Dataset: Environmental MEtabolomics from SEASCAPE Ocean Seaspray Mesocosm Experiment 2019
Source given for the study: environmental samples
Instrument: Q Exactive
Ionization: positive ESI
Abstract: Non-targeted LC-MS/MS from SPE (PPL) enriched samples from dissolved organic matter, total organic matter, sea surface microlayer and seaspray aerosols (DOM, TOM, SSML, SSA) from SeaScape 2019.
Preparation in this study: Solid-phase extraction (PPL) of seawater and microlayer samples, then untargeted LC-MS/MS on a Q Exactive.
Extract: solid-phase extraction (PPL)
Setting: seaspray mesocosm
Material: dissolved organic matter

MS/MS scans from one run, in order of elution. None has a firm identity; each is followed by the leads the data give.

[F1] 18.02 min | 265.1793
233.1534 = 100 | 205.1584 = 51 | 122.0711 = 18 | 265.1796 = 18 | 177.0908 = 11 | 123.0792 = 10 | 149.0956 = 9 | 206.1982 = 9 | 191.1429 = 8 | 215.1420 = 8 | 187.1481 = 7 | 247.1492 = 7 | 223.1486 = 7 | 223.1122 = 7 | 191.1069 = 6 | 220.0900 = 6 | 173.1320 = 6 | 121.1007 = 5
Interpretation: C16H25O3+; most likely C16H24O3 as [M+H]+. No structure assigned.
Annotated peaks: 121.1007 = C9H13+ | 123.0792 = C8H11O+ | 149.0956 = C10H13O+ | 173.1320 = C13H17+ loss of C3H8O3 | 177.0908 = C11H13O2+ loss of C5H12O | 187.1481 = C14H19+ loss of C2H6O3 | 191.1069 = C12H15O2+ loss of C4H10O | 191.1429 = C13H19O+ loss of C3H6O2 | 205.1584 = C14H21O+ loss of C2H4O2 | 215.1420 = C15H19O+ loss of CH6O2 | 233.1534 = C15H21O2+ loss of CH4O | 265.1796 = C16H25O3+ precursor

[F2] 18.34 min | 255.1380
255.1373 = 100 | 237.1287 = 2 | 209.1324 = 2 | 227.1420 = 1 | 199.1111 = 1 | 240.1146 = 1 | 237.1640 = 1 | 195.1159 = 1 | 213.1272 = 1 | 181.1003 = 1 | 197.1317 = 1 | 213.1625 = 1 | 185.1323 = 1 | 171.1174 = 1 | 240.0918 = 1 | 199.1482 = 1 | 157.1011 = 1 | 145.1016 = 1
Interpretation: The ion is C17H19O2+.
Annotated peaks: 145.1016 = C11H13+ | 157.1011 = C12H13+ loss of C5H6O2 | 171.1174 = C13H15+ loss of C4H4O2 | 181.1003 = C14H13+ loss of C3H6O2 | 185.1323 = C14H17+ loss of C3H2O2 | 195.1159 = C15H15+ loss of C2H4O2 | 197.1317 = C15H17+ loss of C2H2O2 | 199.1111 = C14H15O+ loss of C3H4O | 199.1482 = C15H19+ loss of C2O2 | 209.1324 = C16H17+ loss of CH2O2 | 213.1272 = C15H17O+ loss of C2H2O | 227.1420 = C16H19O+ loss of CO | 240.1146 = C16H16O2+• | 255.1373 = C17H19O2+ precursor

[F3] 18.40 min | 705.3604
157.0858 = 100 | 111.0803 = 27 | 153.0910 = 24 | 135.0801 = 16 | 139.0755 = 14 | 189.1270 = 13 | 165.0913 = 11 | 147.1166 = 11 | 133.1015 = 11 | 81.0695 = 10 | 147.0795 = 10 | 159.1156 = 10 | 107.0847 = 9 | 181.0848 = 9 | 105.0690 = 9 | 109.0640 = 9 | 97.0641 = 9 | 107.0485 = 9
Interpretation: Low-mass fragments fit 157.0858 C8H13O3+, 153.0910 C9H13O2+, 147.1166 C11H15+, 139.0755 C8H11O2+, 135.0801 C9H11O+, 111.0803 C7H11O+, 107.0485 C7H7O+, 97.0641 C6H9O+, 81.0695 C6H9+. Formula: undetermined. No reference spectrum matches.

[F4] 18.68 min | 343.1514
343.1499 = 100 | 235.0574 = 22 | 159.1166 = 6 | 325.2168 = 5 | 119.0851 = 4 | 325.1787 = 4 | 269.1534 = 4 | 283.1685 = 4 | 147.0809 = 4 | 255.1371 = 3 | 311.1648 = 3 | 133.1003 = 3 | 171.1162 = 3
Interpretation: Tentative composition C18H24NaO5+.
Annotated peaks: 119.0851 = C9H11+ | 133.1003 = C10H13+ | 147.0809 = C10H11O+ | 159.1166 = C12H15+ | 171.1162 = C13H15+ | 235.0574 = C10H12NaO5+ | 255.1371 = C17H19O2+ loss of CH5NaO3 | 269.1534 = C18H21O2+ loss of H3NaO3 | 343.1499 = C18H24NaO5+ precursor

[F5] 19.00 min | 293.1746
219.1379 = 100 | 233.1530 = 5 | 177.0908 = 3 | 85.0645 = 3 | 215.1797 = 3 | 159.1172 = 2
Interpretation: C17H25O4+; most likely C17H24O4 as [M+H]+. No structure assigned.
Annotated peaks: 219.1379 = C14H19O2+ loss of C3H6O2 | 233.1530 = C15H21O2+ loss of C2H4O2

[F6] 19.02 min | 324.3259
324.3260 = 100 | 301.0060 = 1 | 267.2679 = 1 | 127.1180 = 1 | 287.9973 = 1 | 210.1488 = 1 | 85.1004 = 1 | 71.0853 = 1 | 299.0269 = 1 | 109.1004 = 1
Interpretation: The ion is C21H42NO+. This scan alone may not settle the call.

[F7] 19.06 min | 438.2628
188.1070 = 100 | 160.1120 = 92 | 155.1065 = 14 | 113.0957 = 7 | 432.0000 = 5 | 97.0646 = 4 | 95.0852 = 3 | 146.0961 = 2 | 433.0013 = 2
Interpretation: Tentative composition C27H36NO4+.
Annotated peaks: 97.0646 = C6H9O+ | 113.0957 = C7H13O+ | 155.1065 = C9H15O2+ | 160.1120 = C11H14N+ | 188.1070 = C12H14NO+

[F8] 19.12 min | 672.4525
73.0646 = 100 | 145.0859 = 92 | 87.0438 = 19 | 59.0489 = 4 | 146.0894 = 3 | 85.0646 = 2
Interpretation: C32H66NO13+; most likely C32H62O13 as [M+NH4]+. No structure assigned.
Annotated peaks: 59.0489 = C3H7O+ | 73.0646 = C4H9O+ | 87.0438 = C4H7O2+ | 145.0859 = C7H13O3+

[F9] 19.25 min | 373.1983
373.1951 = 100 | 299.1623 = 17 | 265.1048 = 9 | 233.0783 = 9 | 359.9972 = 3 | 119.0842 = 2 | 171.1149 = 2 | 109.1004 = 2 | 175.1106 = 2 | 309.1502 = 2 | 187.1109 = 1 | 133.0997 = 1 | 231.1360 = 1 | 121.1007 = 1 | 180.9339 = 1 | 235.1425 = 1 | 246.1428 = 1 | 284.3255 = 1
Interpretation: Low-mass fragments fit 121.1007 C9H13+. Formula: undetermined. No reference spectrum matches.

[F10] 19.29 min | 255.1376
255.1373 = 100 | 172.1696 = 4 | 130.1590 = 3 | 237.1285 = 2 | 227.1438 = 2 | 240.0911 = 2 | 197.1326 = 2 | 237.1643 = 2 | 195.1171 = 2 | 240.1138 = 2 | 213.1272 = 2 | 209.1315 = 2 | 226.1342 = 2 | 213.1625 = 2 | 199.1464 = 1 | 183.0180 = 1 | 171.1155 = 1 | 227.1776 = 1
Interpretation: The ion is C17H19O2+. This scan alone may not settle the call.

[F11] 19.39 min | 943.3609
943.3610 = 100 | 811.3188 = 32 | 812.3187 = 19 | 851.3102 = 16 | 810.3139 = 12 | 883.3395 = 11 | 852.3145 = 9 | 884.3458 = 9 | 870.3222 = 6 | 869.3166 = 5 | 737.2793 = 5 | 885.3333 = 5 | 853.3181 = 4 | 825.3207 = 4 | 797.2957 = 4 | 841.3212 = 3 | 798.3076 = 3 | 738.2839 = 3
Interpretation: Mass differences fit C2H4O2 to 883.3395, C5H8O4 to 811.3188. Formula: undetermined. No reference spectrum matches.

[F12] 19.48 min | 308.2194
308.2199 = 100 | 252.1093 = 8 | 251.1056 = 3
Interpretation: The ion is C16H31NNaO3+. This ion alone may not settle the call.

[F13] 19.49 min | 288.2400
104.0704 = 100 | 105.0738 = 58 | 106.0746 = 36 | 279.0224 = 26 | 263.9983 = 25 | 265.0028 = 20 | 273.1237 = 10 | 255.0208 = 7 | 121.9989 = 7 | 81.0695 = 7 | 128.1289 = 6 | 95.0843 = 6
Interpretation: Tentative composition C20H31O+. The selected precursor is its M+1 isotope peak.

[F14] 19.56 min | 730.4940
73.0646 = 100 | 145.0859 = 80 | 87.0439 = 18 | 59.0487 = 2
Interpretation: Tentative composition C35H72NO14+.
Annotated peaks: 73.0646 = C4H9O+ | 87.0439 = C4H7O2+ | 145.0859 = C7H13O3+

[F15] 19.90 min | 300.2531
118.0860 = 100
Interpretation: Tentatively Val-C12:0, CCCCCCCCCCCC(=O)NC(C(=O)O)C(C)C or a related isomer (C17H33NO3, [M+H]+). Class: Carboxylic acids and derivatives.
Annotated peaks: 118.0860 = C5H12NO2+
Possible structures for C17H33NO3 [M+H]+ (probability): Val-C12:0, CCCCCCCCCCCC(=O)NC(C(=O)O)C(C)C (0.22) | 2-(dodecanoylamino)pentanoic acid, CCCCCCCCCCCC(=O)NC(CCC)C(=O)O (0.04) | something else (0.74)

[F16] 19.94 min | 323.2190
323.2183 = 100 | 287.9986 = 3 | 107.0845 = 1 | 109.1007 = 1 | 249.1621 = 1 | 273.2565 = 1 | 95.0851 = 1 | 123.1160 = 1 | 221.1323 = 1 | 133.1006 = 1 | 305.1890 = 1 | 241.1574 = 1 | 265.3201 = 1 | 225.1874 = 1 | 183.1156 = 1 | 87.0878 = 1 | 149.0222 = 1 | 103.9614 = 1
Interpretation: Low-mass fragments fit 109.1007 C8H13+, 95.0851 C7H11+. Formula: undetermined. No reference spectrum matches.

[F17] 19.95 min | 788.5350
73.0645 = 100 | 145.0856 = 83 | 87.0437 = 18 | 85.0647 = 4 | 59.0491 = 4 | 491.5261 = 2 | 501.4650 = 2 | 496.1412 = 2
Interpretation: Low-mass fragments fit 145.0856 C7H13O3+, 87.0437 C4H7O2+, 73.0645 C4H9O+. Formula: undetermined. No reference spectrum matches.

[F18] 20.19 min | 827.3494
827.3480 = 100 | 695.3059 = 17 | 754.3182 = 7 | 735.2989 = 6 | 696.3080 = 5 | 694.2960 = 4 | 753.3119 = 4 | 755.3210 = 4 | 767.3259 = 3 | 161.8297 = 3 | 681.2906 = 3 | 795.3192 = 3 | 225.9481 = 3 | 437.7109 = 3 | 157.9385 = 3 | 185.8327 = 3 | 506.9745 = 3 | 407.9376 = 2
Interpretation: Mass differences fit C5H8O4 to 695.3059, C6H10O4 to 681.2906. Formula: undetermined. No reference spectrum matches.

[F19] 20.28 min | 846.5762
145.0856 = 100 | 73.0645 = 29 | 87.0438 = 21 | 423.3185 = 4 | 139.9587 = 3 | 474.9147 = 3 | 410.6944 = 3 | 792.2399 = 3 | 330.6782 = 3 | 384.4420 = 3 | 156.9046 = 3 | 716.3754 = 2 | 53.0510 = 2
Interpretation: Low-mass fragments fit 145.0856 C7H13O3+, 87.0438 C4H7O2+, 73.0645 C4H9O+. Formula: undetermined. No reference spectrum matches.

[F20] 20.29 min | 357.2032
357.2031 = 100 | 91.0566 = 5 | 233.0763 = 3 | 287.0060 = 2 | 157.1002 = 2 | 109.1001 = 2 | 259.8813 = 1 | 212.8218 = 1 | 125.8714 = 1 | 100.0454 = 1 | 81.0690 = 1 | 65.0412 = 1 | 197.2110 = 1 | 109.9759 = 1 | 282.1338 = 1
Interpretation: Tentative composition C20H30NaO4+. This scan alone may not settle the call.

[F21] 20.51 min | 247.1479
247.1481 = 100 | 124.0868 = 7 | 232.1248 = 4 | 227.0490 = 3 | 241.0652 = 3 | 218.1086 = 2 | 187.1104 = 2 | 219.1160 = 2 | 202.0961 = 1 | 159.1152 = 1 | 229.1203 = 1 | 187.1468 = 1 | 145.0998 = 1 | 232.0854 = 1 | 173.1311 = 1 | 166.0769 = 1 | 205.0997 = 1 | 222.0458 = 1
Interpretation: Tentative composition C19H19+. Possibly formed in the source.

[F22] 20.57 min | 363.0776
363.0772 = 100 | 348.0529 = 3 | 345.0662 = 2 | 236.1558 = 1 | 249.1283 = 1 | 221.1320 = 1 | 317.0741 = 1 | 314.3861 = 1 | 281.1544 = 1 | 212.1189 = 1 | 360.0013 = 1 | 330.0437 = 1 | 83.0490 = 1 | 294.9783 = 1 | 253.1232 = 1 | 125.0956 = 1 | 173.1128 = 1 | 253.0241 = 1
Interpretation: Mass differences fit H2O to 345.0662. Low-mass fragments fit 125.0956 C8H13O+, 83.0490 C5H7O+. Formula: undetermined. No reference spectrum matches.

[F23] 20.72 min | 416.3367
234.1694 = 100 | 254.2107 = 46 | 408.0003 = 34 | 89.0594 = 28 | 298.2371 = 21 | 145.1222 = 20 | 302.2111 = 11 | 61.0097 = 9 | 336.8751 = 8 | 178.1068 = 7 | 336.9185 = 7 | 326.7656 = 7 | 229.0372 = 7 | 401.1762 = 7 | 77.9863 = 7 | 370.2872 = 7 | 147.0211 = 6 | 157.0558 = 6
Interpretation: Low-mass fragments fit 145.1222 C8H17O2+, 89.0594 C4H9O2+. Commonly read as 89.0594 (polyethylene glycol unit), though other structures fit. Formula: undetermined. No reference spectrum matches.

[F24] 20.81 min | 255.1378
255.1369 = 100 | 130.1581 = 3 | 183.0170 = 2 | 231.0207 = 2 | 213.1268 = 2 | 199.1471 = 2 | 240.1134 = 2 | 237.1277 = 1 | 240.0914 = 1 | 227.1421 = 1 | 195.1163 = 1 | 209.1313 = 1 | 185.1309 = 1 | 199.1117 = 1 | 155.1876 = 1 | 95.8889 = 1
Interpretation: The ion is C17H19O2+. This scan alone may not settle the call.
Annotated peaks: 195.1163 = C15H15+ loss of C2H4O2 | 199.1117 = C14H15O+ loss of C3H4O | 199.1471 = C15H19+ loss of C2O2 | 209.1313 = C16H17+ loss of CH2O2 | 213.1268 = C15H17O+ loss of C2H2O | 227.1421 = C16H19O+ loss of CO | 237.1277 = C17H17O+ loss of H2O | 240.1134 = C16H16O2+• | 255.1369 = C17H19O2+ precursor

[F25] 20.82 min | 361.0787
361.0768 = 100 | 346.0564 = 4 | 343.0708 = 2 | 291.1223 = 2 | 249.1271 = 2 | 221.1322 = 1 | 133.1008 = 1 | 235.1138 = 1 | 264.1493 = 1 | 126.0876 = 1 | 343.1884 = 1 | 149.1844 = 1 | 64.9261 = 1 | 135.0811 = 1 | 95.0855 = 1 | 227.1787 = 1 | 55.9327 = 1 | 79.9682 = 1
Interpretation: Low-mass fragments fit 133.1008 C10H13+, 95.0855 C7H11+. Formula: undetermined. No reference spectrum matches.
